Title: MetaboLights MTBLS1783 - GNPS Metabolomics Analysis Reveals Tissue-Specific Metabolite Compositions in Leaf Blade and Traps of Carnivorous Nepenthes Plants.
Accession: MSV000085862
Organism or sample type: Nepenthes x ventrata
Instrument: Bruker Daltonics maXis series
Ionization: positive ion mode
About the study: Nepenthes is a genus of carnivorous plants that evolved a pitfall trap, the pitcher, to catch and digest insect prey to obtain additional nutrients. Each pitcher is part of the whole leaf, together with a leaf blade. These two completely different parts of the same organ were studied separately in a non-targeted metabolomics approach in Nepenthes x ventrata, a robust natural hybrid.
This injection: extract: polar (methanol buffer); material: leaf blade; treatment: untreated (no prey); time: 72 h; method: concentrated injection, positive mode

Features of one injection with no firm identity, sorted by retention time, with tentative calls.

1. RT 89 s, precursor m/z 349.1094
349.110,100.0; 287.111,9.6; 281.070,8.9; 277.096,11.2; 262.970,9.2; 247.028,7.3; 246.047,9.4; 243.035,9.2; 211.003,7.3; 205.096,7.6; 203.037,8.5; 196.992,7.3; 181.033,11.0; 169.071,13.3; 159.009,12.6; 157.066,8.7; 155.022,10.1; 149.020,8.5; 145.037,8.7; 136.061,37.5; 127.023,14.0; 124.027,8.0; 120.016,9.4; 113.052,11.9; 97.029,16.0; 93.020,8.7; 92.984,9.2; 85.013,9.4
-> No formula scored well. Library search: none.

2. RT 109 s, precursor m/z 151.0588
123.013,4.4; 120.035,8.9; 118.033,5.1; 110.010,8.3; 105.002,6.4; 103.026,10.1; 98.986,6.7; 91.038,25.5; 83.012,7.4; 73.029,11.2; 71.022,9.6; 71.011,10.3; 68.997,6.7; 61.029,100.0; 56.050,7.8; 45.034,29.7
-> Neutral losses: C2H4O2 to 91.038. Small ions: 56.050 C3H6N+, 45.034 C2H5O+. No formula scored well. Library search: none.

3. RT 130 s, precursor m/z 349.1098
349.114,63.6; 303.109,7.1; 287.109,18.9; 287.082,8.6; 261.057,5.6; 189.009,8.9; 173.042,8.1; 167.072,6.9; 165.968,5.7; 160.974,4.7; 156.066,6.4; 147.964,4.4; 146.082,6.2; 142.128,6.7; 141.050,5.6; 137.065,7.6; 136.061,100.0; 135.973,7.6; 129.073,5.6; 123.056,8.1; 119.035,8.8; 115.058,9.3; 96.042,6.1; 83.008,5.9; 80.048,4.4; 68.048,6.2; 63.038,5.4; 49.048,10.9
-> Small ions: 136.061 C5H6N5+. No formula scored well. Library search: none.

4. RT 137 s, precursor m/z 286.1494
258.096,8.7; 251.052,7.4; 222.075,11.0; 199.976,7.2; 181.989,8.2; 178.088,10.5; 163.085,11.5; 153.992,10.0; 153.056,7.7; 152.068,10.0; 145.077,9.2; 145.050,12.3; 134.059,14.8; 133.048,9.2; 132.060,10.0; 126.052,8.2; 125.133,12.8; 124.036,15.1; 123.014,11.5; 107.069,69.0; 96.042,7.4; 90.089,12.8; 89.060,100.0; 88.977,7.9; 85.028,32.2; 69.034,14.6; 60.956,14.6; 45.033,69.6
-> Small ions: 125.133 C9H17+, 107.069 C4H11O3+, 89.060 C4H9O2+, 85.028 C4H5O2+, 69.034 C4H5O+, 45.033 C2H5O+. Ranked ion formulas (unconfirmed): C10H24NO8+, score 0.14. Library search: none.

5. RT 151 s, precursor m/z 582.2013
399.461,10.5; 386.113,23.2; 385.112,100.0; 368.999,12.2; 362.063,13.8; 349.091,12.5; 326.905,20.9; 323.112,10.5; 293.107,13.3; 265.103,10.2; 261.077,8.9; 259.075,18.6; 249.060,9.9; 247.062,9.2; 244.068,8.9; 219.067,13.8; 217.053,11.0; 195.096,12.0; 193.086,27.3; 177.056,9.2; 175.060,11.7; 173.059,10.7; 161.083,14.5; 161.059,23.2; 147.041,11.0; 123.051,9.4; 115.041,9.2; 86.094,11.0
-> Ranked ion formulas (unconfirmed): C31H31F3N3O3S+, score 0.35. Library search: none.

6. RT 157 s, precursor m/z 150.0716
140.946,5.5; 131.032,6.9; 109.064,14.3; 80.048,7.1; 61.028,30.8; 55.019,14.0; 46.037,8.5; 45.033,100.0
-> No formula scored well. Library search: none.

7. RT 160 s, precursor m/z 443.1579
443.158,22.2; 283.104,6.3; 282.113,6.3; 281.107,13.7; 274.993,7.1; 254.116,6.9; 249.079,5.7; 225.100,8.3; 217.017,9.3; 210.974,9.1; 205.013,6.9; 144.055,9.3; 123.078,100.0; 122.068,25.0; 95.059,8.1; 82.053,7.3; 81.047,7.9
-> Neutral losses: C6H10O5 to 281.107. Small ions: 144.055 C8H6N3+. No formula scored well. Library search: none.

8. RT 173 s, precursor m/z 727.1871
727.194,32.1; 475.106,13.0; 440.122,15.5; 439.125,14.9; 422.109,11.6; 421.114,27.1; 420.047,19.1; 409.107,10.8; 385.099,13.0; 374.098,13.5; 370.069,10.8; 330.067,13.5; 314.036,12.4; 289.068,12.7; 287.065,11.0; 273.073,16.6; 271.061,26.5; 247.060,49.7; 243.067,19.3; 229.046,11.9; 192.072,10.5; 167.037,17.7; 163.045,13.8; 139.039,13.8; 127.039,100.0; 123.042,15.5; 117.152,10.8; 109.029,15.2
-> Small ions: 139.039 C7H7O3+, 127.039 C6H7O3+, 109.029 C6H5O2+. No formula scored well. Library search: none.

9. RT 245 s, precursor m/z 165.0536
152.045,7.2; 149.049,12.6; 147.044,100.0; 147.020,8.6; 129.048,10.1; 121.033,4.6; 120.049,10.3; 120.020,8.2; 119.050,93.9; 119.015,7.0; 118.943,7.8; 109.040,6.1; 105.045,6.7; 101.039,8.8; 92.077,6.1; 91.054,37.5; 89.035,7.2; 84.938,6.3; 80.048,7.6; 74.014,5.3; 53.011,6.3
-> The ion is C9H9O3+. A better scan would help confirm this.
Annotated peaks: 91.054 = C7H7+ loss of C2H2O3; 147.044 = C9H7O2+ loss of H2O

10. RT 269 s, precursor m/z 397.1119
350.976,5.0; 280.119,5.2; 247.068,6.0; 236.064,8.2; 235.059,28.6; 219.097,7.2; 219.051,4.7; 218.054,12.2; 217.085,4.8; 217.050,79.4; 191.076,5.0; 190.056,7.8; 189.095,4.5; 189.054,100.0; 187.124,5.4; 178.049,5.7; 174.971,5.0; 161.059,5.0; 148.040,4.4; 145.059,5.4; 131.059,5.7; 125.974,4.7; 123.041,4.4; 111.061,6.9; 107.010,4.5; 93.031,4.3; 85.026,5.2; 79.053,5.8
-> Neutral losses: C6H10O5 to 235.059, C6H12O6 to 217.050. No formula scored well. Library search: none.

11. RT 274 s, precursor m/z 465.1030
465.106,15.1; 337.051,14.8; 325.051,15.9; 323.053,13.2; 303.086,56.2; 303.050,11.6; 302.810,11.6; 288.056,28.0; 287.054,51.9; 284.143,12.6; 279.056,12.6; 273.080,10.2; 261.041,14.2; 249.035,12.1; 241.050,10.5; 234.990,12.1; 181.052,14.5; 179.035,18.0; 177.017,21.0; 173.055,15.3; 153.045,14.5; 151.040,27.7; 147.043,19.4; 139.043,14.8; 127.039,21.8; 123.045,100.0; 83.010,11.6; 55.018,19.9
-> Neutral losses: C6H10O5 to 303.050. Small ions: 173.055 C6H9N2O4+, 127.039 C6H7O3+, 55.018 C3H3O+. No formula scored well. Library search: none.

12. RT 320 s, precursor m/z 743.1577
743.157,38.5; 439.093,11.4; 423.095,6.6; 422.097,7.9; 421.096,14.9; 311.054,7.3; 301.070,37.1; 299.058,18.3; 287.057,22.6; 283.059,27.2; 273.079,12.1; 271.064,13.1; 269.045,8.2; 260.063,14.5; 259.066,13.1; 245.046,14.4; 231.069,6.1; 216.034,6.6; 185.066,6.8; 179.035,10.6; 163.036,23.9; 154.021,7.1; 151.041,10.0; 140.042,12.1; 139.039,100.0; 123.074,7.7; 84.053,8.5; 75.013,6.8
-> Tentative composition C35H35O16S+. A better scan would help confirm this.
Annotated peaks: 139.039 = C7H7O3+; 151.041 = C5H11O3S+; 245.046 = C10H13O5S+; 259.066 = C7H15O10+; 271.064 = C8H15O10+; 273.079 = C12H17O5S+; 283.059 = C16H11O5+; 287.057 = C12H15O6S+; 299.058 = C13H15O6S+; 301.070 = C16H13O6+; 311.054 = C17H11O6+; 421.096 = C16H21O13+; 743.157 = C35H35O16S+ (precursor)

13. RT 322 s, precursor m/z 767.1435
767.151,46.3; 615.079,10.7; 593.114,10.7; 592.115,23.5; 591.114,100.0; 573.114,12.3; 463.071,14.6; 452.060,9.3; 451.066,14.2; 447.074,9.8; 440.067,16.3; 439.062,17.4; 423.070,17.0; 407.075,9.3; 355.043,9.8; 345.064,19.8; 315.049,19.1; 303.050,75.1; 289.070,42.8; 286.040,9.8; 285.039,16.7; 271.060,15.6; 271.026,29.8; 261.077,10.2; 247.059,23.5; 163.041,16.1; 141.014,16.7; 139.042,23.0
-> Tentative composition C36H31O19+.
Annotated peaks: 247.059 = C13H11O5+; 271.060 = C15H11O5+; 285.039 = C15H9O6+; 289.070 = C15H13O6+; 303.050 = C15H11O7+; 315.049 = C16H11O7+; 345.064 = C10H17O13+; 355.043 = C18H11O8+; 407.075 = C22H15O8+; 423.070 = C22H15O9+; 447.074 = C17H19O14+; 463.071 = C17H19O15+; 573.114 = C34H21O9+; 591.114 = C30H23O13+; 593.114 = C26H25O16+; 615.079 = C24H23O19+; 767.151 = C36H31O19+ (precursor)

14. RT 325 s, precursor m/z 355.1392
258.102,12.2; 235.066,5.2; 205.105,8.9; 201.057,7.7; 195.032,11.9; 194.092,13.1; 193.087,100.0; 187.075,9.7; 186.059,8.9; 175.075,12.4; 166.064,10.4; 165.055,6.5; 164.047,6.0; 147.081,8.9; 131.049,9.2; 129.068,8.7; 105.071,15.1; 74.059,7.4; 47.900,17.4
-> Neutral losses: C6H10O5 to 193.087. Small ions: 74.059 C3H8NO+. No formula scored well. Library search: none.

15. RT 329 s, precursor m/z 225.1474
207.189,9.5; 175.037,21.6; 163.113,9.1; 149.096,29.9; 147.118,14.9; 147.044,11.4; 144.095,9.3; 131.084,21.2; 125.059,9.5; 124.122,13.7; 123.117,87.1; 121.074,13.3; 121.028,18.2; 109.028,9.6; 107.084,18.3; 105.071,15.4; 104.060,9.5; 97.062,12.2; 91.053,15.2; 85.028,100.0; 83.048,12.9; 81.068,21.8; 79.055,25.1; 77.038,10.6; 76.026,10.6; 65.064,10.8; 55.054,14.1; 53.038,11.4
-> The ion is C13H21O3+.

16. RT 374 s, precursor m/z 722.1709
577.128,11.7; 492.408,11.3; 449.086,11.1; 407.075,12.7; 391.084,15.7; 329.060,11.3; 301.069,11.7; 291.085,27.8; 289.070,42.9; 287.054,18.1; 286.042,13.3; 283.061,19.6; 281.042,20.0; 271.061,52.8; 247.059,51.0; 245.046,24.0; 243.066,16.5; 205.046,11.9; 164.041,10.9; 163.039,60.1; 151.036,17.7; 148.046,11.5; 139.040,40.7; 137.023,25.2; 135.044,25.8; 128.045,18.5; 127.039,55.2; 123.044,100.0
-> Small ions: 127.039 C6H7O3+, 123.044 C7H7O2+. No formula scored well. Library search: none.

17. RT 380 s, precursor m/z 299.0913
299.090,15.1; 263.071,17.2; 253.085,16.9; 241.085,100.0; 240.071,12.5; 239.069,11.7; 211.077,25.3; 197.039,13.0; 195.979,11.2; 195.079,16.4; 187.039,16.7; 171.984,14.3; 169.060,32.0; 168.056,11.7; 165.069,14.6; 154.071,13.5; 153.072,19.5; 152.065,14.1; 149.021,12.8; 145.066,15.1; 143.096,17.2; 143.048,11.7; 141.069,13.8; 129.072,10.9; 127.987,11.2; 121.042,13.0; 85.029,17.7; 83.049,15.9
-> The ion is C17H15O5+. A better scan would help confirm this.

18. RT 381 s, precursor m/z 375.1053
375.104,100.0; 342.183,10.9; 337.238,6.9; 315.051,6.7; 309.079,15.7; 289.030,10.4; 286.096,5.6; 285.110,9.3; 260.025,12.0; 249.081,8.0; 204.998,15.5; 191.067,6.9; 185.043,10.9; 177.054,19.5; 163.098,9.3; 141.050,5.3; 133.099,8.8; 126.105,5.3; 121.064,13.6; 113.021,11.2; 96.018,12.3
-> Tentative composition C18H16N4NaO4+. A better scan would help confirm this.

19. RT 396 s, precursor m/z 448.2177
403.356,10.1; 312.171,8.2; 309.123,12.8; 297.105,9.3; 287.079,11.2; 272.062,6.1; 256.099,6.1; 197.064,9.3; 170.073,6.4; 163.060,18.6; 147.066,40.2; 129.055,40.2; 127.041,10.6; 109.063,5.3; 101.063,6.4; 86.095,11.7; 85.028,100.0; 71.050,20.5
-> Small ions: 147.066 C7H7N4+, 129.055 C6H9O3+, 85.028 C4H5O2+, 71.050 C4H7O+. Ranked ion formulas (unconfirmed): C21H30N5O6+, score 0.09. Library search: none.
